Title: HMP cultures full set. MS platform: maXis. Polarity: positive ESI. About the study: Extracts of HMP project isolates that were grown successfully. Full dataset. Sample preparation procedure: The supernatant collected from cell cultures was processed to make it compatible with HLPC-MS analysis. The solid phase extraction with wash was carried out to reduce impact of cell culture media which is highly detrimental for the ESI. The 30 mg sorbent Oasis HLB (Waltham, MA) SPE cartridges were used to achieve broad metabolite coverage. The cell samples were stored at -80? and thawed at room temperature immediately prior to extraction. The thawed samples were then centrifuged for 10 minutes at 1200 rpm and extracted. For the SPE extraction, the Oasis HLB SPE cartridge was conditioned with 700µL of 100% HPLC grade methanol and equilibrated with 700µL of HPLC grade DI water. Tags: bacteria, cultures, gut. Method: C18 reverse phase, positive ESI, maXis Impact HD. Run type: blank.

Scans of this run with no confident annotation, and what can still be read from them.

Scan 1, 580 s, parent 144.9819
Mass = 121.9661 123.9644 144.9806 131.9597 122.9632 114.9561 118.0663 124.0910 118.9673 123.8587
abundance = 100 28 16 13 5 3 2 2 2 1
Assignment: Reads as inorganic or metal-containing ion. Confidence 0.80.

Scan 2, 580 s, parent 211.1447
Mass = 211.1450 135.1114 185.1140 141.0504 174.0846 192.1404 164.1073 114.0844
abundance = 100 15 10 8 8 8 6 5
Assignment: Best ion formula, uncertain: C11H19N2O2+. This scan alone may not settle the call.

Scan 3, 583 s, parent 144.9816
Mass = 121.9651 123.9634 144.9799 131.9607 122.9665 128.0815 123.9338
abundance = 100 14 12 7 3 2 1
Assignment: Reads as inorganic or metal-containing ion. Confidence 0.80.

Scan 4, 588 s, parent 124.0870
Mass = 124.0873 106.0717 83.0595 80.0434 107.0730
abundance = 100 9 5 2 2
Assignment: The ion is C6H10N3+.

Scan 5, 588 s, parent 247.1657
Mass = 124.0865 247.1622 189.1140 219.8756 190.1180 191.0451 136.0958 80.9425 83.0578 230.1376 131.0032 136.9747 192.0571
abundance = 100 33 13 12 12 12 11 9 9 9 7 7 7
label = [C6H10N3+] - [C10H13N4+ loss of C2H6N2] - - - - - - [C12H16N5+ loss of NH3] - - -
Assignment: Best ion formula, uncertain: C12H19N6+. This scan alone may not settle the call. Confidence 0.90.

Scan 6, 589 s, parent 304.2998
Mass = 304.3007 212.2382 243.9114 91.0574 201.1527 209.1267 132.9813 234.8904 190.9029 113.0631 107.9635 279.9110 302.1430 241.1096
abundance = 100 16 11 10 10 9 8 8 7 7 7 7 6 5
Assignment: The ion is C21H38N+.

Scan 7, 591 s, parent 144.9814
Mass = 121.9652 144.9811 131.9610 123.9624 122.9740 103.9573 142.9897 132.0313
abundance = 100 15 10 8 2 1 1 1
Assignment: Reads as inorganic or metal-containing ion. Confidence 0.80.

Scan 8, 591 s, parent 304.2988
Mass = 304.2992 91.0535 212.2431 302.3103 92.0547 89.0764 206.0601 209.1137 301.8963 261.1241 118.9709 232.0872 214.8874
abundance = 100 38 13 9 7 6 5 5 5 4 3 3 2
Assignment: The ion is C21H38N+. This scan alone may not settle the call.

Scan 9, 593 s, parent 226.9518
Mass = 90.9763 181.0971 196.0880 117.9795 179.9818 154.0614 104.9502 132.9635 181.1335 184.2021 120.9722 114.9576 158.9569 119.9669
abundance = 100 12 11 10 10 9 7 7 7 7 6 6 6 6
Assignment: Likely salt cluster ion: C3HO4F3Na3+. This scan alone may not settle the call. Confidence 0.95.

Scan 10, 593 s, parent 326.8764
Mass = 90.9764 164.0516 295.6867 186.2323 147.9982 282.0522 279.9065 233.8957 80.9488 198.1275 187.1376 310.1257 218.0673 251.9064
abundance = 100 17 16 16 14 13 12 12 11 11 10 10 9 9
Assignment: Likely salt cluster ion: C2H4O4Cl2F3Na3K+. This scan alone may not settle the call. Confidence 0.95.

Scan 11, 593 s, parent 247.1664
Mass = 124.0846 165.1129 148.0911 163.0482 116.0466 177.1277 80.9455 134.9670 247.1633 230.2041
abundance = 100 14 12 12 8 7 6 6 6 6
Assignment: Best ion formula, uncertain: C12H19N6+. This scan alone may not settle the call. Some main peaks are unassigned, so the spectrum may be mixed.

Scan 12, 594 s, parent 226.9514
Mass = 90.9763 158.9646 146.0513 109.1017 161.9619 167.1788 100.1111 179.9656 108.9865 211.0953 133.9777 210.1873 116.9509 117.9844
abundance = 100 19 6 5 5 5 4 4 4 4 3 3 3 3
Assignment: Likely salt cluster ion: C3HO4F3Na3+. Confidence 0.97.

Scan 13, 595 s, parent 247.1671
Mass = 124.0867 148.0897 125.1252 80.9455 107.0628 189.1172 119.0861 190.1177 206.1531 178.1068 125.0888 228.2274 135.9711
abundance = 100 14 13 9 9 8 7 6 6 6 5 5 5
label = [C6H10N3+] - - - - - - - - [C8H12N5+ loss of C4H7N] - - -
Assignment: Best ion formula, uncertain: C12H19N6+. This scan alone may not settle the call. Confidence 0.90.

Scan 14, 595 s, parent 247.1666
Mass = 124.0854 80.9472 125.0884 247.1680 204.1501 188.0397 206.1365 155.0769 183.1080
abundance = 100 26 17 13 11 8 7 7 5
label = [C6H10N3+] - - [C12H19N6+ (precursor)] - - - - -
Assignment: Best ion formula, uncertain: C12H19N6+. This scan alone may not settle the call. Confidence 0.86.

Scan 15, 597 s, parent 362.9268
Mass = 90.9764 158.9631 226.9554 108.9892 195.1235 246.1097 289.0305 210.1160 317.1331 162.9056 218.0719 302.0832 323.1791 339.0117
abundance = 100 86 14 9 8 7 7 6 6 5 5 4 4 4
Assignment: Likely salt cluster ion: C5H5O10Na6+. Confidence 0.94.

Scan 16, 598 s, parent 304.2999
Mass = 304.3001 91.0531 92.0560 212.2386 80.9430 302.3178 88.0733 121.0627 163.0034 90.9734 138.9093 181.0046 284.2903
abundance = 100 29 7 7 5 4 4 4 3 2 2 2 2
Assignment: The ion is C21H38N+. This scan alone may not settle the call.

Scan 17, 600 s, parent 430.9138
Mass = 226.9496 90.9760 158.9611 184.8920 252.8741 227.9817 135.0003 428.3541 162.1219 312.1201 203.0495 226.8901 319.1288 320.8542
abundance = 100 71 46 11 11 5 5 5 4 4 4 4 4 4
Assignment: Reads as inorganic or metal-containing ion. Confidence 0.80.

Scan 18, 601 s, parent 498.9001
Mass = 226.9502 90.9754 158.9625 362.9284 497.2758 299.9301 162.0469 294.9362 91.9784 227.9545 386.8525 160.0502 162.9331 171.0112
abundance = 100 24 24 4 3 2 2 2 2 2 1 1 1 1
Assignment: Reads as inorganic or metal-containing ion. Confidence 0.80.

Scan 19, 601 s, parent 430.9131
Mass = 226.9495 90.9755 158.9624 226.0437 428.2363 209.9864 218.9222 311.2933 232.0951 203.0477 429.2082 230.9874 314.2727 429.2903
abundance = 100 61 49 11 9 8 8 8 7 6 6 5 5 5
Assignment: Reads as inorganic or metal-containing ion. Confidence 0.80.

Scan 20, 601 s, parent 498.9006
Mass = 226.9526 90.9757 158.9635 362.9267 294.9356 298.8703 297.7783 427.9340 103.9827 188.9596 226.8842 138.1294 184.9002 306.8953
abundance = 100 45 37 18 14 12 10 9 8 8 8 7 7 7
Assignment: Reads as inorganic or metal-containing ion. Confidence 0.80.
